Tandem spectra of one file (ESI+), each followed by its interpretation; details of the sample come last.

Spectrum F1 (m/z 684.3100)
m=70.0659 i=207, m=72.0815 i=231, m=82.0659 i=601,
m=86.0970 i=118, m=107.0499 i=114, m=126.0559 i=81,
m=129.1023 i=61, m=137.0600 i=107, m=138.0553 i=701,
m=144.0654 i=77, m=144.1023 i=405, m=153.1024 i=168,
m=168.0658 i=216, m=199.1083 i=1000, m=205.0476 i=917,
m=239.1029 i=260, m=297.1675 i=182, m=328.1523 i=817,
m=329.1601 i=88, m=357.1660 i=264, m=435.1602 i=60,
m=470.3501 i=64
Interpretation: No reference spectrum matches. Formula: undetermined. Fragments with one fitting formula: 144.1023 C7H14NO2+, 138.0553 C7H8NO2+, 126.0559 C6H8NO2+, 107.0499 C7H7O+, 86.0970 C5H12N+, 82.0659 C5H8N+, 72.0815 C4H10N+, 70.0659 C4H8N+. It comes off at 594 s.

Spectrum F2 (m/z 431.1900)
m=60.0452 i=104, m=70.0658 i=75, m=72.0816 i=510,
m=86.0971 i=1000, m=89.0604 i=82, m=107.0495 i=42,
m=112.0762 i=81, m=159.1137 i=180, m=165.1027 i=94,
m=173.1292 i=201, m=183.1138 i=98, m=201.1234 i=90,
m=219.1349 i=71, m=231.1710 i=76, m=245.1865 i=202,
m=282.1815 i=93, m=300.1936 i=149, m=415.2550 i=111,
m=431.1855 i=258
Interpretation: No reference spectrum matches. Formula: undetermined. Fragments with one fitting formula: 173.1292 C8H17N2O2+, 165.1027 C9H13N2O+, 159.1137 C7H15N2O2+, 112.0762 C6H10NO+, 89.0604 C4H9O2+, 86.0971 C5H12N+, 72.0816 C4H10N+, 70.0658 C4H8N+, 60.0452 C2H6NO+. It comes off at 595 s.

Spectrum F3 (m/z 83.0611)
m=55.0552 i=160, m=56.0504 i=208 (C3H6N+), m=67.0550 i=22,
m=83.0611 i=1000 (C4H7N2+ (precursor))
Interpretation: Best ion formula, uncertain: C4H7N2+. (p = 0.83). It comes off at 596 s.
Ranked candidates for C4H6N2 [M+H]+: Fomepizole, Cc1cn[nH]c1: 0.09; 4-methylimidazole, Cc1cnc[nH]1: 0.07; 1-Methylimidazole, Cn1ccnc1: 0.05; 2-Methylimidazole, Cc1ncc[nH]1: 0.04; other: 0.75

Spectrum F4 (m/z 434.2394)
m=60.0453 i=256 (C2H6NO+), m=72.0816 i=205 (C4H10N+), m=84.0815 i=320 (C5H10N+),
m=86.0973 i=260 (C5H12N+), m=93.0705 i=128 (C7H9+), m=105.0707 i=130 (C8H9+),
m=106.0505 i=459 (C3H8NO3+), m=107.0497 i=238 (C7H7O+), m=137.0600 i=201 (C8H9O2+),
m=167.0709 i=546 (C9H11O3+), m=181.0501 i=1000 (C9H9O4+), m=181.0864 i=174 (C10H13O3+),
m=183.0657 i=120 (C9H11O4+), m=209.0819 i=207 (C11H13O4+), m=209.1180 i=430 (C12H17O3+),
m=233.0817 i=389 (C13H13O4+), m=263.0927 i=120, m=360.1608 i=114,
m=361.1663 i=253, m=380.2456 i=141, m=398.2533 i=134,
m=417.1549 i=419
Interpretation: Best ion formula, uncertain: C20H36NO9+. Another ion of the same compound would help confirm this. (p = 0.71). It comes off at 596 s.

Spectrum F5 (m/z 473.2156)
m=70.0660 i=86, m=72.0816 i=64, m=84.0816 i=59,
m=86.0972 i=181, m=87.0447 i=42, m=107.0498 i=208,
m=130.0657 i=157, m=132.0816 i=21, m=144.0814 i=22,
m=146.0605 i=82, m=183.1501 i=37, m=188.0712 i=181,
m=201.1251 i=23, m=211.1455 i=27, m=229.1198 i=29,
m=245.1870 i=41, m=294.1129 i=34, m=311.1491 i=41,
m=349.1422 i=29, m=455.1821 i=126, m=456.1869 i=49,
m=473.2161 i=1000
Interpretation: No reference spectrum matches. Formula: undetermined. Fragments with one fitting formula: 146.0605 C9H8NO+, 144.0814 C10H10N+, 132.0816 C9H10N+, 130.0657 C9H8N+, 107.0498 C7H7O+, 87.0447 C4H7O2+, 86.0972 C5H12N+, 84.0816 C5H10N+, 72.0816 C4H10N+, 70.0660 C4H8N+. It comes off at 596 s.

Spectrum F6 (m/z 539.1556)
m=69.0707 i=41 (C5H9+), m=85.0292 i=43 (C4H5O2+), m=95.0862 i=82 (C7H11+),
m=101.0604 i=54 (C5H9O2+), m=111.0445 i=33 (C6H7O2+), m=129.0550 i=37 (C6H9O3+),
m=137.0601 i=84 (C8H9O2+), m=147.0657 i=39 (C6H11O4+), m=163.0753 i=51 (C10H11O2+),
m=175.0757 i=120 (C11H11O2+), m=239.1647 i=252, m=257.1750 i=93,
m=293.1391 i=51 (C16H21O5+), m=317.0803 i=44, m=325.1438 i=43,
m=334.0832 i=75, m=345.0758 i=42, m=362.0793 i=415 (C21H14O6+•),
m=363.0825 i=97, m=377.1030 i=598 (C22H17O6+), m=378.1061 i=169,
m=539.1560 i=1000 (C28H27O11+ (precursor))
Interpretation: Best ion formula, uncertain: C28H27O11+. (p = 0.59). It comes off at 597 s.

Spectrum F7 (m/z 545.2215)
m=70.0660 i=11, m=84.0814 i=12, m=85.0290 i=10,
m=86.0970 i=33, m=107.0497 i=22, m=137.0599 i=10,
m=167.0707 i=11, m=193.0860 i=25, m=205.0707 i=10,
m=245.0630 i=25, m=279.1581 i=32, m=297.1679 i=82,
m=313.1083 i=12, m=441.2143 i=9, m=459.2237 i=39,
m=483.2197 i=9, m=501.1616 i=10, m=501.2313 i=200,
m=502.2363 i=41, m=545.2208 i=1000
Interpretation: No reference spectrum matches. Formula: undetermined. Fragments with one fitting formula: 107.0497 C7H7O+, 86.0970 C5H12N+, 84.0814 C5H10N+, 70.0660 C4H8N+. It comes off at 597 s.

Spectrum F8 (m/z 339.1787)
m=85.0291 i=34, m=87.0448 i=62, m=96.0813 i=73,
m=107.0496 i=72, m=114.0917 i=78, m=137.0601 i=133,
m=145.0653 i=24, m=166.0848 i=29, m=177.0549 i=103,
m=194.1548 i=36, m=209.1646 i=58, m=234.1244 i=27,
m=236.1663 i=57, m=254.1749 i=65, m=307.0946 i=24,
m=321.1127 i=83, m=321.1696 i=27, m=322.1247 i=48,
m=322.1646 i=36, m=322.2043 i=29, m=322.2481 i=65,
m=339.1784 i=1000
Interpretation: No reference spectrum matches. Formula: undetermined. Neutral losses: H2O to 321.1696. Fragments with one fitting formula: 145.0653 C10H9O+, 114.0917 C6H12NO+, 107.0496 C7H7O+, 96.0813 C6H10N+, 87.0448 C4H7O2+, 85.0291 C4H5O2+. It comes off at 598 s.

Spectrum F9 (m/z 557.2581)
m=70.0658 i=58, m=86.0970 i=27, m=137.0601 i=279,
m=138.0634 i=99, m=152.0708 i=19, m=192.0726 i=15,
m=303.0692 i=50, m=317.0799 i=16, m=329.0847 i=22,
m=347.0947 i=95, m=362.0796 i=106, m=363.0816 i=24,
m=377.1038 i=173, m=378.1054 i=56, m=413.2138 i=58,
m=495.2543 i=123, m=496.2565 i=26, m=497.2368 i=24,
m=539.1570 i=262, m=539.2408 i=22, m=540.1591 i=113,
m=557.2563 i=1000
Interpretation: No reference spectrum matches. Formula: undetermined. Fragments with one fitting formula: 86.0970 C5H12N+, 70.0658 C4H8N+. It comes off at 598 s.

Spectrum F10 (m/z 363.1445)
m=67.0551 i=154 (C5H7+), m=79.0550 i=177 (C6H7+), m=81.0707 i=481 (C6H9+),
m=83.0498 i=137 (C5H7O+), m=85.0655 i=209 (C5H9O+), m=93.0706 i=209 (C7H9+),
m=95.0499 i=346 (C6H7O+), m=95.0862 i=166 (C7H11+), m=105.0705 i=144 (C8H9+),
m=107.0862 i=127 (C8H11+), m=109.0655 i=162 (C7H9O+), m=121.1016 i=194 (C9H13+),
m=123.0809 i=354 (C8H11O+), m=131.0860 i=147 (C10H11+), m=167.0708 i=254 (C9H11O3+),
m=223.1337 i=356 (C13H19O3+), m=249.1490 i=266 (C15H21O3+), m=265.1801 i=243,
m=273.1855 i=191, m=291.1963 i=1000, m=309.2073 i=383,
m=327.2170 i=183
Interpretation: Best ion formula, uncertain: C19H23O7+. Another ion of the same compound would help confirm this. (p = 0.73). It comes off at 598 s.

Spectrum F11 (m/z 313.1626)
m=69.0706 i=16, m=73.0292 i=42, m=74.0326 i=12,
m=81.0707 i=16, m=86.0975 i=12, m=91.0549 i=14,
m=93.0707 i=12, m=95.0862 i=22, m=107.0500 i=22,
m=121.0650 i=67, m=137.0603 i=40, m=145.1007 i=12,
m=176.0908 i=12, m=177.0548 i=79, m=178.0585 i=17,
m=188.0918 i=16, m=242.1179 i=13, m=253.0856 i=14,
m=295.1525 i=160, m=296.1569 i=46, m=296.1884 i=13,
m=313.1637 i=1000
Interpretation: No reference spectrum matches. Formula: undetermined. Neutral losses: H2O to 295.1525. Fragments with one fitting formula: 121.0650 C8H9O+, 107.0500 C7H7O+, 95.0862 C7H11+, 93.0707 C7H9+, 91.0549 C7H7+, 81.0707 C6H9+, 73.0292 C3H5O2+, 69.0706 C5H9+. It comes off at 599 s.

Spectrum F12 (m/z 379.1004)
m=67.0549 i=7 (C5H7+), m=69.0339 i=7 (C4H5O+), m=86.0970 i=7,
m=97.0654 i=27 (C6H9O+), m=107.0495 i=9 (C7H7O+), m=123.0445 i=28 (C7H7O2+),
m=125.0603 i=10 (C7H9O2+), m=127.0759 i=138 (C7H11O2+), m=151.0394 i=55 (C8H7O3+),
m=155.0705 i=38 (C8H11O3+), m=167.0709 i=34 (C9H11O3+), m=181.0499 i=32 (C9H9O4+),
m=183.0657 i=78 (C9H11O4+), m=184.0709 i=8, m=193.0867 i=8 (C11H13O3+),
m=207.0652 i=9, m=227.0525 i=10, m=271.0431 i=23 (C9H12NaO8+),
m=293.1003 i=19 (C13H18NaO6+), m=335.1099 i=58, m=336.1156 i=8,
m=379.1006 i=1000 (C16H20NaO9+ (precursor))
Interpretation: Best ion formula, uncertain: C16H20NaO9+. Another ion of the same compound would help confirm this. (p = 0.51). It comes off at 599 s.

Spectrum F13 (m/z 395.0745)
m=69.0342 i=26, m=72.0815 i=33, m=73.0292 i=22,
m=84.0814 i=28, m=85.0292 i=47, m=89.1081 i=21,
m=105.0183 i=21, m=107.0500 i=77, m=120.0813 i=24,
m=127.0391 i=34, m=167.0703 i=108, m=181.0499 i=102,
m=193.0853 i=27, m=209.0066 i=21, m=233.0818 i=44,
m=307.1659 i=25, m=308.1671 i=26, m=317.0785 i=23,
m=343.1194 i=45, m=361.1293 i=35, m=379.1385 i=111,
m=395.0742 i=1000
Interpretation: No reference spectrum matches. Formula: undetermined. Fragments with one fitting formula: 120.0813 C8H10N+, 107.0500 C7H7O+, 89.1081 C4H13N2+, 85.0292 C4H5O2+, 84.0814 C5H10N+, 73.0292 C3H5O2+, 72.0815 C4H10N+, 69.0342 C4H5O+. It comes off at 600 s.

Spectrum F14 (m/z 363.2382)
m=67.0550 i=247 (C5H7+), m=69.0705 i=238 (C5H9+), m=79.0549 i=311 (C6H7+),
m=81.0341 i=238 (C5H5O+), m=81.0707 i=609 (C6H9+), m=85.0654 i=307 (C5H9O+),
m=93.0704 i=272 (C7H9+), m=95.0500 i=384 (C6H7O+), m=95.0863 i=222 (C7H11+),
m=105.0705 i=259 (C8H9+), m=107.0861 i=235 (C8H11+), m=109.0652 i=281 (C7H9O+),
m=121.1016 i=303 (C9H13+), m=123.0807 i=417 (C8H11O+), m=137.0600 i=238 (C8H9O2+),
m=167.0706 i=245 (C9H11O3+), m=223.1335 i=452, m=265.1802 i=256,
m=291.1959 i=1000, m=292.1987 i=223, m=309.2067 i=571,
m=363.2380 i=453 (C18H35O7+ (precursor))
Interpretation: Ion C18H35O7+, likely [M+H]+ of C18H34O7; structure open. (p = 0.92). It comes off at 600 s.

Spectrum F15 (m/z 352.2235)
m=107.0499 i=113 (C7H7O+), m=126.0923 i=51 (C7H12NO+), m=136.0761 i=168 (C8H10NO+),
m=137.1333 i=51 (C10H17+), m=138.0918 i=437 (C8H12NO+), m=139.0956 i=41,
m=152.0712 i=137 (C8H10NO2+), m=155.1442 i=59 (C10H19O+), m=164.0710 i=1000 (C9H10NO2+),
m=165.0750 i=139, m=170.0825 i=46 (C8H12NO3+), m=182.0818 i=179 (C9H12NO3+),
m=289.1554 i=137 (C16H21N2O3+), m=307.1663 i=552 (C16H23N2O4+), m=308.1696 i=198
Interpretation: Best ion formula, uncertain: C18H30N3O4+. (p = 0.53). It comes off at 600 s.

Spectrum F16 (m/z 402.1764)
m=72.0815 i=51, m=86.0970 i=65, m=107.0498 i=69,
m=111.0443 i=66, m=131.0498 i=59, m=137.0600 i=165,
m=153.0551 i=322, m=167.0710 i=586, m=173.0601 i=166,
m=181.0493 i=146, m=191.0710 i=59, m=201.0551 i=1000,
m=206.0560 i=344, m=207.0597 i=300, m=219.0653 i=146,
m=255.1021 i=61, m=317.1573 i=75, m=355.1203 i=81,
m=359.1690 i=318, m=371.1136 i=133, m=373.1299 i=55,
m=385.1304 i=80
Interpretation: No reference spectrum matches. Formula: undetermined. Fragments with one fitting formula: 153.0551 C8H9O3+, 111.0443 C6H7O2+, 107.0498 C7H7O+, 86.0970 C5H12N+, 72.0815 C4H10N+. It comes off at 600 s.

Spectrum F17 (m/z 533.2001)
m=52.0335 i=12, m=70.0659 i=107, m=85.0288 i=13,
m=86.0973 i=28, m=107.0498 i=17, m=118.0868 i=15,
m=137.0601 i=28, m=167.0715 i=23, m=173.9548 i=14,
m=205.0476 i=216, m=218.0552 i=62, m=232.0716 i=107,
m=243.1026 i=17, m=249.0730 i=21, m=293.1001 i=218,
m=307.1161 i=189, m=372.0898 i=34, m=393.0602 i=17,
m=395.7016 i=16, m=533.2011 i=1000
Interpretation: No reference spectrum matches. Formula: undetermined. Fragments with one fitting formula: 167.0715 C9H11O3+, 118.0868 C5H12NO2+, 107.0498 C7H7O+, 86.0973 C5H12N+, 85.0288 C4H5O2+, 70.0659 C4H8N+. It comes off at 600 s.

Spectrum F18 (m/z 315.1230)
m=86.0609 i=484, m=107.0500 i=107 (C7H7O+), m=137.0599 i=363 (C8H9O2+),
m=149.0605 i=111 (C9H9O2+), m=151.0762 i=114 (C9H11O2+), m=161.0597 i=165 (C10H9O2+),
m=163.0759 i=187 (C10H11O2+), m=194.0729 i=155 (C14H10O+•), m=212.0383 i=150,
m=221.0595 i=113, m=222.0692 i=216 (C15H10O2+•), m=227.0379 i=552,
m=237.0910 i=191, m=253.0865 i=147 (C16H13O3+), m=265.0868 i=650 (C17H13O3+),
m=266.0890 i=193, m=269.0820 i=335 (C16H13O4+), m=270.0838 i=136,
m=283.0968 i=128, m=285.1098 i=152, m=297.1130 i=1000 (C18H17O4+),
m=298.1150 i=320
Interpretation: Ion C18H19O5+, likely [M+H]+ of C18H18O5; structure open. (p = 0.80). It comes off at 601 s.

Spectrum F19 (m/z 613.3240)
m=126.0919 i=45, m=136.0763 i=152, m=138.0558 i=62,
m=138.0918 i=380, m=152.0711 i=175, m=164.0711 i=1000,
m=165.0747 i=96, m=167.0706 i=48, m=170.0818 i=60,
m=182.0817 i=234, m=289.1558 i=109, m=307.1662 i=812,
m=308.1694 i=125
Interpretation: Possibly a dimer of the ion at 307.1662. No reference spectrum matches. Formula: undetermined. Fragments with one fitting formula: 170.0818 C8H12NO3+, 152.0711 C8H10NO2+, 138.0918 C8H12NO+, 138.0558 C7H8NO2+, 136.0763 C8H10NO+. It comes off at 601 s.

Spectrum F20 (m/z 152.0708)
m=59.0739 i=173, m=79.0550 i=206 (C6H7+), m=81.0707 i=207 (C6H9+),
m=93.0707 i=485 (C7H9+), m=95.0499 i=199 (C6H7O+), m=96.0816 i=155 (C6H10N+),
m=107.0499 i=142 (C7H7O+), m=107.0611 i=314, m=107.0863 i=372,
m=108.0451 i=921 (C6H6NO+), m=109.1018 i=321, m=111.0448 i=169 (C6H7O2+),
m=111.0811 i=228, m=124.0763 i=752 (C7H10NO+), m=125.0605 i=145 (C7H9O2+),
m=125.0715 i=983, m=126.0555 i=381 (C6H8NO2+), m=134.0607 i=231 (C8H8NO+),
m=135.0555 i=412, m=135.0921 i=340, m=135.1172 i=230,
m=152.0711 i=1000 (C8H10NO2+ (precursor))
Interpretation: Composition C8H10NO2+; not identified further. (p = 0.99). It comes off at 601 s.

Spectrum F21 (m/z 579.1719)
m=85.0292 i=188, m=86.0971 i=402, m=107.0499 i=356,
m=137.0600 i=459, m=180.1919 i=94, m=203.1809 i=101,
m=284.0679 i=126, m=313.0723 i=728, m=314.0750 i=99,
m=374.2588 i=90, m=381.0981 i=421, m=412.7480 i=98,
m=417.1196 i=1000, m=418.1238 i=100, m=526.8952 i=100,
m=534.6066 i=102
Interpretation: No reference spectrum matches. Formula: undetermined. Neutral losses: C6H10O5 to 417.1196. Fragments with one fitting formula: 107.0499 C7H7O+, 86.0971 C5H12N+, 85.0292 C4H5O2+. It comes off at 602 s.

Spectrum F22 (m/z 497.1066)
m=60.0816 i=22, m=70.0656 i=18, m=107.0497 i=39 (C7H7O+),
m=127.0330 i=58, m=137.0601 i=23 (C8H9O2+), m=210.0679 i=43 (C14H10O2+•),
m=213.0910 i=19, m=226.0628 i=119 (C14H10O3+•), m=241.0866 i=47 (C15H13O3+),
m=269.0815 i=284 (C16H13O4+), m=395.1065 i=46, m=453.1157 i=38,
m=453.2086 i=20, m=454.1204 i=20, m=454.1803 i=333,
m=497.1057 i=1000 (C20H26KO12+ (precursor))
Interpretation: Ion C20H26KO12+, likely [M+K]+ of C20H26O12; structure open. Another ion of the same compound would help confirm this. (p = 0.93). It comes off at 603 s.

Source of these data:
Sample origin: Cyrtopodium glutiniferum
Acquired on: Q Exactive Plus
Preparation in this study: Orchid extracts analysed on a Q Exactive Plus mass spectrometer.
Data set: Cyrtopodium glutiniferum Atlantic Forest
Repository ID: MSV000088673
